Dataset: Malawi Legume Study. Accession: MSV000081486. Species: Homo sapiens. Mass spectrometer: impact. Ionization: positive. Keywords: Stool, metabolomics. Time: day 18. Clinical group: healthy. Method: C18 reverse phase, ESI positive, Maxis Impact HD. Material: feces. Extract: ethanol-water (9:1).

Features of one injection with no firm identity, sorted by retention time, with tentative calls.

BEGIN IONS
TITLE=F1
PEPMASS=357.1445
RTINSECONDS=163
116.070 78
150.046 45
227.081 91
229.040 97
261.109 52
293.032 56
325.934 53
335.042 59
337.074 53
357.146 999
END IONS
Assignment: Ion formula probably C19H21N2O5+. This scan alone may not settle the call.

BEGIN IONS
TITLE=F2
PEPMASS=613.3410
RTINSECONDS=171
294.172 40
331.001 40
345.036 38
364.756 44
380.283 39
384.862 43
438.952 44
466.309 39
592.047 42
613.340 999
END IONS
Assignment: Ion formula probably C26H54NaO14+. This ion alone may not settle the call.

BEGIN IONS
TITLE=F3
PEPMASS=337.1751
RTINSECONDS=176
124.076 134 C7H10NO+
148.186 113
164.071 335 C9H10NO2+ (C8H15NO3 lost)
182.053 126
182.083 999 C9H12NO3+ (C8H13NO2 lost)
261.046 113
304.681 107
314.167 110
315.158 134
335.143 189
END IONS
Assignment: C17H25N2O5+; most likely C17H24N2O5 as [M+H]+. No structure assigned. This scan alone may not settle the call. Confidence 0.73.

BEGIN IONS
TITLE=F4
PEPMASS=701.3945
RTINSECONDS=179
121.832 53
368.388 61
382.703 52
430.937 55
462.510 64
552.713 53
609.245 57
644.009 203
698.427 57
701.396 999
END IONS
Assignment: Ion formula probably C30H62NaO16+. This ion alone may not settle the call.

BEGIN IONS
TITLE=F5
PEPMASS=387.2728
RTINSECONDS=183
178.126 119
203.990 116
205.091 97
205.131 999 C10H18N2NaO+ (C10H18N2O lost)
210.903 132
224.137 97 C9H19N3NaO2+ (C11H17N lost)
298.039 106
354.029 103
384.681 103
384.710 119
END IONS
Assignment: Ion formula probably C20H36N4NaO2+. This scan alone may not settle the call. Confidence 0.76.

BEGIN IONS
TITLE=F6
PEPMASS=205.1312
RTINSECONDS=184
163.004 16
178.120 216 C9H17NNaO+ (HCN lost)
178.163 19
179.124 32
183.012 17
187.005 20
192.081 16
197.134 17
202.819 21
205.131 999 C10H18N2NaO+ (precursor)
END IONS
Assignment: The ion is C10H18N2NaO+. This scan alone may not settle the call. Confidence 0.93.

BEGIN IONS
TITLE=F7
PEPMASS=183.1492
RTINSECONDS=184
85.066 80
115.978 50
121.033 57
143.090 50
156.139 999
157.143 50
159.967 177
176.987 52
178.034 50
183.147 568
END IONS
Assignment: Mass differences fit HCN to 156.139. By mass alone: 85.066 C5H9O+.

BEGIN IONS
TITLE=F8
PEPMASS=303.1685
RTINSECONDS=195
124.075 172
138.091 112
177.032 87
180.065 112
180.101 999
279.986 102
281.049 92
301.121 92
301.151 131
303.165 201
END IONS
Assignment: Ion formula probably C17H23N2O3+. This scan alone may not settle the call.

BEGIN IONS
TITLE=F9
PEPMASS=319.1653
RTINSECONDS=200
134.060 389 C8H8NO+ (C9H15NO3 lost)
148.075 999 C9H10NO+ (C8H13NO3 lost)
149.081 143
166.086 678 C9H12NO2+ (C8H11NO2 lost)
194.082 762 C10H12NO3+ (C7H11NO lost)
273.160 473 C16H21N2O2+ (CH2O2 lost)
292.137 149
301.151 622
302.159 178
319.168 780 C17H23N2O4+ (precursor)
END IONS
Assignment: C17H23N2O4+; most likely C17H22N2O4 as [M+H]+. No structure assigned. Confidence 0.89.

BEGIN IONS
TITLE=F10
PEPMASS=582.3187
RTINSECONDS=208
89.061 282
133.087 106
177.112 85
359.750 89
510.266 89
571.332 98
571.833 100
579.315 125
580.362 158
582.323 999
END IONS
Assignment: By mass alone: 89.061 C4H9O2+. Often a marker: 89.061 (polyethylene glycol unit); isomers are possible.

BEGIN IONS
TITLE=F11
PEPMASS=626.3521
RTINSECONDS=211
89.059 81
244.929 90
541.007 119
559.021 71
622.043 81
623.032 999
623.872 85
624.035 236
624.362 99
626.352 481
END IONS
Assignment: Ion formula probably C30H53NNaO11+. This ion alone may not settle the call. Some main peaks are unassigned, so the spectrum may be mixed.

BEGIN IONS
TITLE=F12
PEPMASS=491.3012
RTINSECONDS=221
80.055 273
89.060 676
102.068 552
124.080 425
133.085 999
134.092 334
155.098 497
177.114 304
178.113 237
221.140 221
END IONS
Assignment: By mass alone: 89.060 C4H9O2+. Often a marker: 89.060 (polyethylene glycol unit); isomers are possible.

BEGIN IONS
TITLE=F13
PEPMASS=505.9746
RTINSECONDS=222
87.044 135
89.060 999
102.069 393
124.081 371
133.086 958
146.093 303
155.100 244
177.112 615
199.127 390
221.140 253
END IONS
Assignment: By mass alone: 89.060 C4H9O2+, 87.044 C4H7O2+. Often a marker: 89.060 (polyethylene glycol unit); isomers are possible.

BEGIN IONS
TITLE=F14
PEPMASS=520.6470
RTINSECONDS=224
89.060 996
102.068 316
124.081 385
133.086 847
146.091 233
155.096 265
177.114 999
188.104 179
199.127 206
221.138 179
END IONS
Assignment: By mass alone: 89.060 C4H9O2+. Often a marker: 89.060 (polyethylene glycol unit); isomers are possible.

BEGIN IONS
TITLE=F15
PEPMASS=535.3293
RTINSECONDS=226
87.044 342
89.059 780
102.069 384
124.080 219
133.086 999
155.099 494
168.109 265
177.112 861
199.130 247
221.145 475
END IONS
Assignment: By mass alone: 89.059 C4H9O2+, 87.044 C4H7O2+. Often a marker: 89.059 (polyethylene glycol unit); isomers are possible.

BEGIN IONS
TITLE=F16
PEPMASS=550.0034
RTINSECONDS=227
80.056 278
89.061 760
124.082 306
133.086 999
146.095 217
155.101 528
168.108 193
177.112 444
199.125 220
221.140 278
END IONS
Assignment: By mass alone: 89.061 C4H9O2+. Often a marker: 89.061 (polyethylene glycol unit); isomers are possible.

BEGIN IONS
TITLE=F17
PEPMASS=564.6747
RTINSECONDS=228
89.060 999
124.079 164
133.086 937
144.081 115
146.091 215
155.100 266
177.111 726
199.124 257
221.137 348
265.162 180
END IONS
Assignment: By mass alone: 89.060 C4H9O2+. Often a marker: 89.060 (polyethylene glycol unit); isomers are possible.

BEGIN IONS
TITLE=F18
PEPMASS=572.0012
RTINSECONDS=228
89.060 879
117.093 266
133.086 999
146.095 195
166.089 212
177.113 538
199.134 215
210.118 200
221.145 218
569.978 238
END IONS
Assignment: By mass alone: 117.093 C6H13O2+, 89.060 C4H9O2+. Often a marker: 89.060 (polyethylene glycol unit); isomers are possible.

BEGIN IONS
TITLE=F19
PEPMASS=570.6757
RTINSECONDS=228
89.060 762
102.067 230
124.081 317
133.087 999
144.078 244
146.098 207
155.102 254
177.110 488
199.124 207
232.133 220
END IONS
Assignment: By mass alone: 146.098 C10H12N+, 133.087 C6H13O3+, 89.060 C4H9O2+. Often a marker: 133.087 (polyethylene glycol unit), 89.060 (polyethylene glycol unit); isomers are possible.

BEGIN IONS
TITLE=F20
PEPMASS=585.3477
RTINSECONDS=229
89.060 362 C4H9O2+
133.085 344 C6H13O3+
144.077 147
177.108 127
188.103 215
221.139 290 C10H21O5+
265.161 143 C19H21O+
298.172 141 C23H22+•
343.163 999 C13H27O10+
585.347 290 C27H53O13+ (precursor)
END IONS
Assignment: Tentatively C#CCOCCOCCOCCOCCOCCOCCOCCOCCOCCOCCOCCOCCO or a related isomer (C27H52O13, [M+H]+). Confidence 0.50.
Possible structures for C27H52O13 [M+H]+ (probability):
- C#CCOCCOCCOCCOCCOCCOCCOCCOCCOCCOCCOCCOCCO: 40%
- CC(C)(C)OC(=O)CCOCCOCCOCCOCCOCCOCCOCCOCCOCCOCC=O: 9%
- CC(=O)OCCOCCOCCOCCOCCOCCOCCOCCOCCOCCC(=O)OC(C)(C)C: 8%
- CCCCCC(=O)OCCOCCOCCOCCOCCOCCOCCOCCOCCOCCC(=O)O: 3%
- other: 40%

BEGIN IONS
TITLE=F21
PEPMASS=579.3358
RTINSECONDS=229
89.060 737 C4H9O2+
124.083 211
133.086 868 C6H13O3+
146.094 330
155.099 690
168.109 136
177.112 999 C8H17O4+
221.119 124 C13H17O3+
235.805 124
265.166 145 C12H25O6+
END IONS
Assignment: Ion formula probably C28H51O12+. Confidence 0.52.

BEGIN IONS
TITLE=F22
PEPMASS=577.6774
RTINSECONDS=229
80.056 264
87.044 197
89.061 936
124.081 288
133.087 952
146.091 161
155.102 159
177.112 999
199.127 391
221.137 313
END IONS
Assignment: By mass alone: 89.061 C4H9O2+, 87.044 C4H7O2+. Often a marker: 89.061 (polyethylene glycol unit); isomers are possible.

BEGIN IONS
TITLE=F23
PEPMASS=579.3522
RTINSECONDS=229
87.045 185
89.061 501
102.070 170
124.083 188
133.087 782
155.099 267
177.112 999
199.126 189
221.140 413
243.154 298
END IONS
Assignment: By mass alone: 133.087 C6H13O3+, 89.061 C4H9O2+, 87.045 C4H7O2+. Often a marker: 133.087 (polyethylene glycol unit), 89.061 (polyethylene glycol unit); isomers are possible.

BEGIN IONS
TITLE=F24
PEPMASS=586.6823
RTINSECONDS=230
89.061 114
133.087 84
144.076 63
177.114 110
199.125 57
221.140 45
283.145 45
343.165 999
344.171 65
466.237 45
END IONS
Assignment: By mass alone: 144.076 C5H10N3O2+, 133.087 C6H13O3+, 89.061 C4H9O2+.

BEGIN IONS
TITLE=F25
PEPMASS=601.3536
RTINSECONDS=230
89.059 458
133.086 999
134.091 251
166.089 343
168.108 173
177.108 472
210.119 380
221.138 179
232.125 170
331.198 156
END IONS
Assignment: By mass alone: 89.059 C4H9O2+. Often a marker: 89.059 (polyethylene glycol unit); isomers are possible.

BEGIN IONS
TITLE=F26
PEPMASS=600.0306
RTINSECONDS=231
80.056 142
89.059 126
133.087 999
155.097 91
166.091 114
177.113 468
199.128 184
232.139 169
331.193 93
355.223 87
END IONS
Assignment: By mass alone: 133.087 C6H13O3+, 89.059 C4H9O2+. Often a marker: 133.087 (polyethylene glycol unit); isomers are possible.

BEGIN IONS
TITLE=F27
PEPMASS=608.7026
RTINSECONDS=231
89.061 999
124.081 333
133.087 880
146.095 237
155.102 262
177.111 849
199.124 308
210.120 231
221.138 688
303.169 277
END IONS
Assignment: By mass alone: 133.087 C6H13O3+, 89.061 C4H9O2+. Often a marker: 133.087 (polyethylene glycol unit), 89.061 (polyethylene glycol unit); isomers are possible.

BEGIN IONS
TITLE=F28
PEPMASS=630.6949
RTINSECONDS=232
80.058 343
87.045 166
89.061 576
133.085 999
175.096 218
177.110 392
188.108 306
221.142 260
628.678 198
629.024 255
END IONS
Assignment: By mass alone: 89.061 C4H9O2+, 87.045 C4H7O2+. Often a marker: 89.061 (polyethylene glycol unit); isomers are possible.

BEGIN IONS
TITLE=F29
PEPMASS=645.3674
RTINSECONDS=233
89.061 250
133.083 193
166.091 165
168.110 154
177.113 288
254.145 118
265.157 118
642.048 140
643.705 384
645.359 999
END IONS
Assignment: By mass alone: 89.061 C4H9O2+. Often a marker: 89.061 (polyethylene glycol unit); isomers are possible.

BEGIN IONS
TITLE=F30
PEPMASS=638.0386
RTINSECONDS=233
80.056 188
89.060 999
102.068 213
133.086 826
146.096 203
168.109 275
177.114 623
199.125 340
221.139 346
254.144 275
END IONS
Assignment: By mass alone: 89.060 C4H9O2+. Often a marker: 89.060 (polyethylene glycol unit); isomers are possible.

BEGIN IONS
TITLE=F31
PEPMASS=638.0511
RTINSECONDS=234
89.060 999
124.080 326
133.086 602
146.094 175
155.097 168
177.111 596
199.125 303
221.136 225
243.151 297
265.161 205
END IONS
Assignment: By mass alone: 89.060 C4H9O2+. Often a marker: 89.060 (polyethylene glycol unit); isomers are possible.

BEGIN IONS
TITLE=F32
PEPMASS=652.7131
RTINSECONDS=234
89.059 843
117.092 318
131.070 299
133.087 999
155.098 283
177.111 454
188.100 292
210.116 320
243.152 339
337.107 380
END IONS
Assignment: By mass alone: 117.092 C6H13O2+, 89.059 C4H9O2+. Often a marker: 89.059 (polyethylene glycol unit); isomers are possible.

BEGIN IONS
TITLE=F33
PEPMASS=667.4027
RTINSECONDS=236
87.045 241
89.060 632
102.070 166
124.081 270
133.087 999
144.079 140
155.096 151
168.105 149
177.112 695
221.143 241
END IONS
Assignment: By mass alone: 89.060 C4H9O2+, 87.045 C4H7O2+. Often a marker: 89.060 (polyethylene glycol unit); isomers are possible.

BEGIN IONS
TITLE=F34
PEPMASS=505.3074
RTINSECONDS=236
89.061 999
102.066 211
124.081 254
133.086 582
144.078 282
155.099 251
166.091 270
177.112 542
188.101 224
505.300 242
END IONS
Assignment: By mass alone: 102.066 C3H8N3O+, 89.061 C4H9O2+. Often a marker: 89.061 (polyethylene glycol unit); isomers are possible.
